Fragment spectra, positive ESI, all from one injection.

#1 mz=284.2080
strong (>30%): 70.066 89.060 [C4H9O2+] 110.072 133.086 [C6H13O3+] 160.076 227.176 239.149 [C10H23O6+ loss of C2H7N]
medium (5-30%): 72.081 83.086 [C6H11+] 84.081 87.044 [C4H7O2+] 91.887 101.060 [C5H9O2+] 110.097 112.112 116.071 120.081 124.076 124.088 127.087 130.087 142.098 150.128 [C10H16N+] 164.082 180.102 182.093 199.119 209.165 222.077 240.153 248.177 257.141 266.187 267.134 267.147 268.153
What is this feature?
Tentative composition C12H30NO6+. The call may need more than this one scan. tR 58 s.

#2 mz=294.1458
strong (>30%): 70.066 [C4H8N+] 83.061 [C4H7N2+] 84.045 [C4H6NO+] 120.081 [C8H10N+] 164.094 166.087 [C9H12NO2+] 231.114 [C13H15N2O2+ loss of CH5NO2] 276.135 [C14H18N3O3+ loss of H2O] 277.119 [C14H17N2O4+ loss of NH3]
medium (5-30%): 55.055 [C4H7+] 72.081 [C4H10N+] 84.081 [C5H10N+] 86.097 [C5H12N+] 101.060 [C5H9O2+] 101.071 [C4H9N2O+] 112.087 [C5H10N3+] 116.071 [C5H10NO2+] 121.085 129.103 [C6H13N2O+] 162.092 [C10H12NO+] 167.090 177.103 [C10H13N2O+] 195.113 [C10H15N2O2+ loss of C4H5NO2] 207.102 [C12H15O3+ loss of C2H5N3O] 230.129 [C13H16N3O+ loss of CH2O2 + H2O] 232.098 [C13H14NO3+ loss of CH6N2O] 232.117 259.109 [C14H15N2O3+ loss of H2O + NH3] 277.139
weak (<5%): 56.050 [C3H6N+] 148.061 [C5H10NO4+] 175.076 [C11H11O2+]
Annotation?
[M+H]+ of C14H19N3O4; a weak lead is Gln-Phe, NC(=O)CCC(N)C(=O)NC(Cc1ccccc1)C(=O)O or something close to it. Likely class: Carboxylic acids and derivatives. tR 59 s.
Chance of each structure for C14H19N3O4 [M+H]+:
- Gln-Phe, NC(=O)CCC(N)C(=O)NC(Cc1ccccc1)C(=O)O: 0.66
- none of these: 0.34

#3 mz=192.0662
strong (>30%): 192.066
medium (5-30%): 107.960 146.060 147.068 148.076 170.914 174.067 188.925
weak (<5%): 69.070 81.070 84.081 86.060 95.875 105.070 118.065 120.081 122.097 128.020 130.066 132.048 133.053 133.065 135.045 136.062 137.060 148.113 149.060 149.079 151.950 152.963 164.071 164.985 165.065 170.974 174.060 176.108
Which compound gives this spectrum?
The ion is C10H10NO3+. May be an in-source fragment. tR 59 s.

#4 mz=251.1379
strong (>30%): 89.060 103.039 [C4H7O3+] 251.139 [C11H20N2NaO3+ (precursor)]
medium (5-30%): 55.055 [C4H7+] 59.050 [C3H7O+] 70.066 [C4H8N+] 72.081 [C4H10N+] 84.081 [C5H10N+] 86.097 [C5H12N+] 87.044 [C4H7O2+] 101.060 [C5H9O2+] 103.076 [C5H11O2+] 120.081 [C8H10N+] 121.086 [C5H13O3+] 130.087 [C6H12NO2+] 131.071 [C6H11O3+] 133.086 134.097 [C9H12N+] 135.092 136.076 [C8H10NO+] 138.053 [C5H9NNaO2+] 145.098 [C6H13N2O2+] 149.108 [C9H13N2+] 150.111 152.071 [C8H10NO2+ loss of C3H10NNaO] 152.107 [C9H14NO+ loss of C2H6NNaO2] 154.084 [C6H13NNaO2+ loss of C5H7NO] 163.123 [C10H15N2+ loss of CH5NaO3] 166.087 [C9H12NO2+ loss of C2H8NNaO] 192.103 [C11H14NO2+ loss of H6NNaO] 206.081 207.123 211.941 229.928 234.113 235.108
Best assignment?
Ion C11H20N2NaO3+, likely [M+Na]+ of C11H20N2O3; structure open. A better scan would help confirm this. tR 59 s.
Chance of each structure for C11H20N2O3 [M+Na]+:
- Leucylproline, CC(C)CC(N)C(=O)N1CCCC1C(=O)O: 0.12
- Pro-ile, CCC(C)C(NC(=O)C1CCCN1)C(=O)O: 0.04
- H-Ile-Pro-OH, CCC(C)C(N)C(=O)N1CCCC1C(=O)O: 0.04
- none of these: 0.80

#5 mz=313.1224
strong (>30%): 72.081 [C4H10N+] 104.053 [C4H10NS+] 116.071 [C5H10NO2+] 118.087 [C5H12NO2+] 136.076 [C8H10NO+] 171.150 195.066 [C10H11O4+]
medium (5-30%): 55.055 [C4H7+] 56.050 [C3H6N+] 70.066 [C4H8N+] 84.081 [C5H10N+] 88.076 [C4H10NO+] 95.061 [C5H7N2+] 100.076 [C5H10NO+] 101.060 [C5H9O2+] 119.090 130.087 [C6H12NO2+] 137.080 152.108 [C9H14NO+] 169.134 [C9H17N2O+] 195.114 [C10H15N2O2+] 196.069 199.145 [C10H19N2O2+] 213.124 [C10H17N2O3+ loss of C4H4OS] 251.176 268.166 313.122 [C14H21N2O4S+ (precursor)]
weak (<5%): 81.034 [C5H5O+] 86.097 [C5H12N+] 119.050 [C8H7O+] 150.059 [C5H12NO2S+] 182.082 [C9H12NO3+] 183.052
What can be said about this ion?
Likely Methionyl-tyrosine, CSCCC(N)C(=O)NC(Cc1ccc(O)cc1)C(=O)O or a close isomer (C14H20N2O4S, [M+H]+). A better scan would help confirm this. tR 60 s.
Chance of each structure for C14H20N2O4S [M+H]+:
- Methionyl-tyrosine, CSCCC(N)C(=O)NC(Cc1ccc(O)cc1)C(=O)O: 0.71
- none of these: 0.29

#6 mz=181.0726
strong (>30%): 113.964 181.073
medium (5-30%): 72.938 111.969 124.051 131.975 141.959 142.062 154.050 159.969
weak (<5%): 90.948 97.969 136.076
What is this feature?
The ion is C7H9N4O2+. tR 61 s.

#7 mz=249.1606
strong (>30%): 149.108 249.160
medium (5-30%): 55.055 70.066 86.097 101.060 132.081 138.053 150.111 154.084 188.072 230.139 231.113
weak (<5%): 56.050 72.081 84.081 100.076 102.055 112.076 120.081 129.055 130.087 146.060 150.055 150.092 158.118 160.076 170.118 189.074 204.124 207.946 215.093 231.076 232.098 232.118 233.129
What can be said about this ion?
Low-mass fragments fit 170.118 C9H16NO2+, 150.092 C9H12NO+, 149.108 C9H13N2+, 132.081 C9H10N+, 130.087 C6H12NO2+, 120.081 C8H10N+, 112.076 C6H10NO+, 101.060 C5H9O2+, 100.076 C5H10NO+, 86.097 C5H12N+, 84.081 C5H10N+, 72.081 C4H10N+, 70.066 C4H8N+, 55.055 C4H7+. Formula candidates: C14H21N2O2+ 0.21. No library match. tR 61 s.

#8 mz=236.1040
strong (>30%): 120.081 [C8H10N+] 142.050 [C6H8NO3+ loss of C5H6N2] 166.087 [C9H12NO2+ loss of C2H2N2O] 218.093 [C11H12N3O2+ loss of H2O] 236.103 [C11H14N3O3+ (precursor)]
medium (5-30%): 84.045 [C4H6NO+] 100.076 [C5H10NO+] 101.060 [C5H9O2+] 114.055 [C5H8NO2+] 118.087 121.065 [C8H9O+] 150.067 [C7H8N3O+ loss of C4H6O2] 164.071 [C9H10NO2+ loss of C2H4N2O] 192.066 [C10H10NO3+ loss of CH4N2] 219.097
weak (<5%): 87.044 [C4H7O2+] 134.064 137.108 [C8H13N2+ loss of C3HNO3] 177.059 190.098 [C10H12N3O+ loss of CH2O2]
Annotation?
Ion C11H14N3O3+, likely [M+H]+ of C11H13N3O3; structure open. tR 62 s.
Chance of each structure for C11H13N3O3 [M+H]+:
- 4-[(2-oxo-1,3-dihydrobenzimidazol-5-yl)amino]butanoic acid, O=C(O)CCCNc1ccc2[nH]c(=O)[nH]c2c1: 0.17
- none of these: 0.83

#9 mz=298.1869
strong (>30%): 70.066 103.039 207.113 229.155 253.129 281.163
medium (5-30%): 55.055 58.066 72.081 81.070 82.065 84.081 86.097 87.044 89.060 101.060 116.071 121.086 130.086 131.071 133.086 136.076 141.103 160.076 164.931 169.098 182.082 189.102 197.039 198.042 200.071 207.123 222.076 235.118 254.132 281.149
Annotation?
Losses from the precursor: C2H7N to 253.129, C3H9NO2 to 207.123. Low-mass fragments fit 169.098 C8H13N2O2+, 141.103 C7H13N2O+, 133.086 C6H13O3+, 121.086 C5H13O3+, 89.060 C4H9O2+, 87.044 C4H7O2+, 86.097 C5H12N+, 84.081 C5H10N+, 82.065 C5H8N+, 81.070 C6H9+, 72.081 C4H10N+, 70.066 C4H8N+, 58.066 C3H8N+, 55.055 C4H7+. No confident formula. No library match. tR 62 s.

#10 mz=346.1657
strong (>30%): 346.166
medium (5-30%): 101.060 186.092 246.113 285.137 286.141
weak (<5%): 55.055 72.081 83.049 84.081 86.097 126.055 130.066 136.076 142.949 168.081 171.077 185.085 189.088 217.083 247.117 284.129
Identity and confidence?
Formula candidates: C19H24NO5+ 0.73. If C19H24NO5+: fragment formulas: 284.129 C17H18NO3+, 246.113 C14H16NO3+, 186.092 C12H12NO+, 168.081 C12H10N+, 136.076 C8H10NO+, 130.066 C9H8N+, 126.055 C6H8NO2+, 101.060 C5H9O2+, 86.097 C5H12N+, 84.081 C5H10N+, 83.049 C5H7O+, 72.081 C4H10N+, 55.055 C4H7+. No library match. tR 63 s.

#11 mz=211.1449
strong (>30%): 111.092 [C6H11N2+] 211.145 [C11H19N2O2+ (precursor)]
medium (5-30%): 101.060 [C5H9O2+] 166.050 184.061 193.931 194.093
weak (<5%): 55.055 [C4H7+] 70.066 [C4H8N+] 83.049 [C5H7O+] 87.044 [C4H7O2+] 88.076 [C4H10NO+] 96.045 [C5H6NO+] 112.095 120.045 124.040 [C6H6NO2+ loss of C5H13N] 138.056 [C7H8NO2+ loss of C4H11N] 166.087 [C9H12NO2+ loss of C2H7N] 170.915 187.918 188.925 194.046 194.083 194.118 [C11H16NO2+ loss of NH3]
What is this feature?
Tentative composition C11H19N2O2+. tR 63 s.

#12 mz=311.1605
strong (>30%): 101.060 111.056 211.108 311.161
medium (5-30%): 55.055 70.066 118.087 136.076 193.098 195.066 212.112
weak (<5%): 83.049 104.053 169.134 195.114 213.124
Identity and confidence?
Formula candidates: C15H23N2O5+ 0.89. If right, neutral C15H22N2O5, [M+H]+. If C15H23N2O5+: main product ions: 213.124 C10H17N2O3+, 211.108 C10H15N2O3+, 195.114 C10H15N2O2+, 195.066 C10H11O4+, 193.098 C10H13N2O2+, 169.134 C9H17N2O+, 136.076 C8H10NO+, 118.087 C5H12NO2+, 111.056 C5H7N2O+, 101.060 C5H9O2+, 83.049 C5H7O+, 70.066 C4H8N+, 55.055 C4H7+. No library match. tR 64 s.

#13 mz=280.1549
strong (>30%): 180.102 [C10H14NO2+] 280.155 [C15H22NO4+ (precursor)]
medium (5-30%): 55.055 [C4H7+] 70.066 [C4H8N+] 84.081 [C5H10N+] 86.097 [C5H12N+] 100.076 [C5H10NO+] 101.060 [C5H9O2+] 120.081 [C8H10N+] 136.062 149.024 [C8H5O3+] 162.042 162.092 [C10H12NO+] 164.094 166.087 [C9H12NO2+] 180.066 [C9H10NO3+] 181.098 234.112 [C13H16NO3+ loss of C2H6O] 236.095 246.088 263.140 264.099
weak (<5%): 59.050 [C3H7O+] 72.081 [C4H10N+] 83.049 [C5H7O+] 103.039 [C4H7O3+] 135.092 136.076 [C8H10NO+] 175.087 177.059 181.105 181.134 182.082 [C9H12NO3+ loss of C6H10O] 221.129 234.124 237.160
Best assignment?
Tentative composition C15H22NO4+. A better scan would help confirm this. tR 64 s.

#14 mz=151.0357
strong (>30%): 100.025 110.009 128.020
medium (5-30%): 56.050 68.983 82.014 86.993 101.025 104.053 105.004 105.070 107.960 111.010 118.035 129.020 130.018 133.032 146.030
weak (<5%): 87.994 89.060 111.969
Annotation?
Probably not a sample metabolite as such: magnesium adduct ion, MgC5H7N2O2+. tR 65 s.

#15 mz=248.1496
strong (>30%): 101.060 [C5H9O2+] 120.081 [C8H10N+] 149.108 178.087 [C10H12NO2+ loss of CH10O3]
medium (5-30%): 55.055 [C4H7+] 71.050 [C4H7O+] 72.081 [C4H10N+] 84.081 [C5H10N+] 85.065 [C5H9O+] 86.097 [C5H12N+] 100.076 [C5H10NO+] 102.055 [C4H8NO2+] 112.076 [C6H10NO+] 124.088 130.087 [C6H12NO2+] 132.082 [C9H10N+] 140.107 [C8H14NO+] 146.097 [C10H12N+] 150.092 [C9H12NO+ loss of C2H10O4] 156.102 [C8H14NO2+ loss of C3H8O3] 158.118 [C8H16NO2+ loss of C3H6O3] 170.118 [C9H16NO2+ loss of C2H6O3] 176.038 177.022 179.090 184.134 [C10H18NO2+ loss of CH2O2 + H2O] 186.113 [C9H16NO3+ loss of C2H6O2] 188.072 188.129 [C9H18NO3+ loss of C2H4O2] 204.124 [C9H18NO4+ loss of C2H4O] 207.947 224.928 230.139 [C11H20NO4+ loss of H2O] 231.076 231.113 248.151 [C11H22NO5+ (precursor)]
Which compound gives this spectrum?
Tentative composition C11H22NO5+. tR 65 s.

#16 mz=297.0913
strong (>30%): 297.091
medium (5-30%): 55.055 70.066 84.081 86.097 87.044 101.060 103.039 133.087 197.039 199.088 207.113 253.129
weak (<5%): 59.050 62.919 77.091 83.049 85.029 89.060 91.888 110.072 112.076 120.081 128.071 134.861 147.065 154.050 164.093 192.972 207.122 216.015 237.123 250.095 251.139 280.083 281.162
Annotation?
Low-mass fragments fit 154.050 C7H8NO3+, 133.087 C6H13O3+, 128.071 C6H10NO2+, 120.081 C8H10N+, 112.076 C6H10NO+, 103.039 C4H7O3+, 101.060 C5H9O2+, 89.060 C4H9O2+, 87.044 C4H7O2+, 86.097 C5H12N+, 85.029 C4H5O2+, 84.081 C5H10N+, 83.049 C5H7O+, 70.066 C4H8N+, 59.050 C3H7O+, 55.055 C4H7+. No confident formula. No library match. tR 66 s.

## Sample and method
Species: Homo sapiens
Mass spectrometer: Q Exactive
Preparation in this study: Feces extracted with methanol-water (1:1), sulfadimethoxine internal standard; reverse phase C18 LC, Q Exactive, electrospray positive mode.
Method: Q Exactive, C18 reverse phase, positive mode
Treatment: vegan diet
Extract: methanol-water (1:1)
Material: feces
Material form: aqueous
Project: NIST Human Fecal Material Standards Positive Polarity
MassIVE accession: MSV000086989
